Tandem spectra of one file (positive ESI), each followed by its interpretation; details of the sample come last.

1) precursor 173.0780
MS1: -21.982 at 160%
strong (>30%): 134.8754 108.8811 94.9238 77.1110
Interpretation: Ion formula C6H14NaO4+; adduct and structure open. Another ion of the same compound would help confirm this. Much of the strong signal is not assigned to this ion. RT 857 s. Collision energy 50.

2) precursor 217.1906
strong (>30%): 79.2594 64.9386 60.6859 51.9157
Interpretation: Ion formula probably C11H25N2O2+. Another ion of the same compound would help confirm this. Much of the strong signal is not assigned to this ion. The spectrum may be mixed. RT 857 s. Collision energy 50.

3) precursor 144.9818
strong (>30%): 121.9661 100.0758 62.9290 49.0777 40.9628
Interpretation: Reads as inorganic or metal-containing ion. The spectrum may be mixed. RT 857 s. Collision energy 50.

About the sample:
Instrument: Thermo Orbitrap Exploris 240
Run type: blank
Project: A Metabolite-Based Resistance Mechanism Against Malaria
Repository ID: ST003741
